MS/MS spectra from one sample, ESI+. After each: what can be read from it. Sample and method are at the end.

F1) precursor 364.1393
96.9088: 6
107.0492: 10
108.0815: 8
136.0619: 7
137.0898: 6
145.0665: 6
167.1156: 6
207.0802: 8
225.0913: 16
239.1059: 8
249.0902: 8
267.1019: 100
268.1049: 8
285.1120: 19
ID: C18H22NO7+; most likely C18H18O7 as [M+NH4]+. No structure assigned. This scan alone may not settle the call. Elutes at 3.0 min.
Ranked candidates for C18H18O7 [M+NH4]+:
- Inumakilactone B, C=CC1OC(=O)C=C2C3(C)C4OC4C(O)C4(C)C(=O)OC(C43)C3OC213 0.10
- Icacenone, O=C1CC2C(CC3OC(=O)C4C3C23COC4(O)C(O)C3)c2occc21 0.03
- O=C(O)CCCC1=C(CCCC(=O)O)C(=O)c2c(O)cccc2C1=O 0.03
- something else 0.84
Peak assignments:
- 107.0492: C7H7O+
- 207.0802: C15H11O+
- 225.0913: C15H13O2+
- 239.1059: C16H15O2+
- 267.1019: C17H15O3+ loss of CH7NO4
- 285.1120: C17H17O4+ loss of CH5NO3

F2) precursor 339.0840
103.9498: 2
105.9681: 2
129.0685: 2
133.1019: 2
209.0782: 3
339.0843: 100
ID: Tentative composition C17H16NaO6+. Elutes at 3.2 min.

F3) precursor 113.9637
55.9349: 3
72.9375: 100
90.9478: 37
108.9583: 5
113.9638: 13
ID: Likely iron adduct ion: FeC2H4NO+. Elutes at 3.1 min.

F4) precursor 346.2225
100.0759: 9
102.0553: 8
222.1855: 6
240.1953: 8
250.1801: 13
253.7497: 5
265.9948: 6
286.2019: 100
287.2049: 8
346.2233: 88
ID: C17H32NO6+; most likely C17H31NO6 as [M+H]+. No structure assigned. Elutes at 3.0 min.
Peak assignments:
- 100.0759: C5H10NO+
- 102.0553: C4H8NO2+
- 222.1855: C14H24NO+
- 240.1953: C14H26NO2+
- 250.1801: C15H24NO2+ loss of C2H8O4
- 286.2019: C15H28NO4+ loss of C2H4O2
- 346.2233: C17H32NO6+ (precursor)

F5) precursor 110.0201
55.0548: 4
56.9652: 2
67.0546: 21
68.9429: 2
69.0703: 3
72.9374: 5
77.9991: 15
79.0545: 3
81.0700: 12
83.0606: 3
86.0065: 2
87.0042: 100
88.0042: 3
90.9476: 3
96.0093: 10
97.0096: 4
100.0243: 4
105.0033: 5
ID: No annotation. Elutes at 3.0 min.

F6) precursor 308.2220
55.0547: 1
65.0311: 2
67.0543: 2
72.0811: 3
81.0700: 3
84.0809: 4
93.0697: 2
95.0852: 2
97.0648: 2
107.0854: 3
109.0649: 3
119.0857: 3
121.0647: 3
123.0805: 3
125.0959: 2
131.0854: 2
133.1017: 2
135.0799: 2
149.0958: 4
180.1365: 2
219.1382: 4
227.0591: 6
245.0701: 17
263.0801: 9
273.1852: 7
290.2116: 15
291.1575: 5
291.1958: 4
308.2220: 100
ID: Tentative composition C18H30NO3+. Elutes at 3.2 min.
Peak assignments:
- 55.0547: C4H7+
- 67.0543: C5H7+
- 72.0811: C4H10N+
- 81.0700: C6H9+
- 84.0809: C5H10N+
- 93.0697: C7H9+
- 95.0852: C7H11+
- 97.0648: C6H9O+
- 107.0854: C8H11+
- 109.0649: C7H9O+
- 119.0857: C9H11+
- 121.0647: C8H9O+
- 123.0805: C8H11O+
- 125.0959: C8H13O+
- 131.0854: C10H11+
- 133.1017: C10H13+
- 135.0799: C9H11O+
- 149.0958: C10H13O+
- 219.1382: C14H19O2+ loss of C4H11NO
- 273.1852: C18H25O2+ loss of H2O + NH3
- 290.2116: C18H28NO2+ loss of H2O
- 291.1958: C18H27O3+ loss of NH3
- 308.2220: C18H30NO3+ (precursor)

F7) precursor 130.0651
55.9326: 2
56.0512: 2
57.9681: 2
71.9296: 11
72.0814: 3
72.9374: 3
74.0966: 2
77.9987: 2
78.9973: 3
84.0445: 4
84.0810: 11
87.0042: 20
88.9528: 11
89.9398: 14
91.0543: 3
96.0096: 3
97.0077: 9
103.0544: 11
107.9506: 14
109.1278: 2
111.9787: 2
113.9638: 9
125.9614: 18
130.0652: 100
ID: Tentative composition C9H8N+. Elutes at 3.1 min.

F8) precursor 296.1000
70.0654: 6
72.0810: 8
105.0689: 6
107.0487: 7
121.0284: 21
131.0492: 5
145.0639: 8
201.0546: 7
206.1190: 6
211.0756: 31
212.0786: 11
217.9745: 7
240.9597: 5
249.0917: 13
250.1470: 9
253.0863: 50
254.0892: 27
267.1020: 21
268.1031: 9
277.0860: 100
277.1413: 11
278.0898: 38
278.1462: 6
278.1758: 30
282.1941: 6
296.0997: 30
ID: Tentative composition C18H15O4+. What was isolated is the M+1 isotope of that ion. Elutes at 3.2 min.

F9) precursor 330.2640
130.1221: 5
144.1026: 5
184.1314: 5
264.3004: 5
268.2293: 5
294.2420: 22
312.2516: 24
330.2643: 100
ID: Composition C18H36NO4+; not identified further. This scan alone may not settle the call. Elutes at 3.0 min.

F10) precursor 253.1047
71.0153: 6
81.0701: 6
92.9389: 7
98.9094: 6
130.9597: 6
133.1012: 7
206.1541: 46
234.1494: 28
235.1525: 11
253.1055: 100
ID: By mass alone: 81.0701 C6H9+. Elutes at 3.0 min.

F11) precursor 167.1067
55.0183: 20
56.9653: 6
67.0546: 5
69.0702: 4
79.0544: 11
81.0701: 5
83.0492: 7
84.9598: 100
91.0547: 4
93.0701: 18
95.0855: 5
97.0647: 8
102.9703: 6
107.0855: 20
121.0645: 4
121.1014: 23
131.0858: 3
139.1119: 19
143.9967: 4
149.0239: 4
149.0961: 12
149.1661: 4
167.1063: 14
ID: Composition C10H15O2+; not identified further. Elutes at 3.0 min.
Peak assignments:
- 55.0183: C3H3O+
- 67.0546: C5H7+
- 79.0544: C6H7+ loss of C4H8O2
- 81.0701: C6H9+ loss of C4H6O2
- 83.0492: C5H7O+ loss of C5H8O
- 91.0547: C7H7+ loss of C3H8O2
- 93.0701: C7H9+ loss of C3H6O2
- 95.0855: C7H11+ loss of C3H4O2
- 97.0647: C6H9O+ loss of C4H6O
- 107.0855: C8H11+ loss of C2H4O2
- 121.0645: C8H9O+ loss of C2H6O
- 121.1014: C9H13+ loss of CH2O2
- 139.1119: C9H15O+ loss of CO
- 149.0961: C10H13O+ loss of H2O
- 167.1063: C10H15O2+ (precursor)

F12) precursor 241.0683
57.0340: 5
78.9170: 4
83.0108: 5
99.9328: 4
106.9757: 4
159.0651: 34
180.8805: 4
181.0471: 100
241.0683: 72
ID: Likely triacetin, CC(=O)OCC(COC(C)=O)OC(C)=O (C9H14O6, [M+Na]+). Likely class: Glycerolipids. Elutes at 2.9 min.
Ranked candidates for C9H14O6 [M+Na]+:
- triacetin, CC(=O)OCC(COC(C)=O)OC(C)=O 0.90
- something else 0.10
Peak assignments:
- 57.0340: C3H5O+
- 83.0108: C2H4NaO2+
- 159.0651: C7H11O4+ loss of C2H3NaO2
- 181.0471: C7H10NaO4+ loss of C2H4O2
- 241.0683: C9H14NaO6+ (precursor)

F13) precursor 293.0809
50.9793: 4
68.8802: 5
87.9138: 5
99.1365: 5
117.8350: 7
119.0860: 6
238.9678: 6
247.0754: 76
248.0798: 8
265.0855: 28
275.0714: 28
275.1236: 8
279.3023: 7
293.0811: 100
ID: Composition C18H13O4+; not identified further. This scan alone may not settle the call. Elutes at 3.1 min.
Ranked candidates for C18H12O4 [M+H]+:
- Tanshinol A, Cc1coc2c1C(=O)C(=O)c1c-2ccc2c(CO)cccc12 0.08
- Polyporic acid, O=C1C(O)=C(c2ccccc2)C(=O)C(O)=C1c1ccccc1 0.07
- O=c1cc2c(c(-c3ccc(O)cc3)o1)C1=CC=CC=CC1O2 0.03
- something else 0.82
Peak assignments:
- 247.0754: C17H11O2+ loss of CH2O2
- 265.0855: C17H13O3+ loss of CO
- 275.0714: C18H11O3+ loss of H2O
- 293.0811: C18H13O4+ (precursor)

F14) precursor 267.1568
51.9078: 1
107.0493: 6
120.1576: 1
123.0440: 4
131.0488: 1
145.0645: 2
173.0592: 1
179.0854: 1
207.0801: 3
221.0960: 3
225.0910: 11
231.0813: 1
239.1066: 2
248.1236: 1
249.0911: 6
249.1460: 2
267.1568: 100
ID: Composition C13H24NaO4+; not identified further. Another ion of the same compound would help confirm this. Elutes at 3.0 min.

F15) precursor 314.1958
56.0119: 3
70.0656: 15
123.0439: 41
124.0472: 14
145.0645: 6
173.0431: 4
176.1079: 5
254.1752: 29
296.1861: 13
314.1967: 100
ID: Tentative composition C16H28NO5+. This scan alone may not settle the call. Elutes at 3.1 min.
Peak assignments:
- 70.0656: C4H8N+
- 123.0439: C7H7O2+
- 145.0645: C10H9O+
- 254.1752: C14H24NO3+ loss of C2H4O2
- 296.1861: C16H26NO4+ loss of H2O
- 314.1967: C16H28NO5+ (precursor)

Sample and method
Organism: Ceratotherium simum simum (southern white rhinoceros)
Acquired on: Q Exactive
Latitude and longitude as deposited: 32.88 N, 117.23 W
Method: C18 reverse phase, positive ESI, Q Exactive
Extract: methanol-water (1:1)
Material: feces
Sex: female
Setting: zoo
Health: healthy
Data set: SD Zoo - Rhino fecal samples 2019
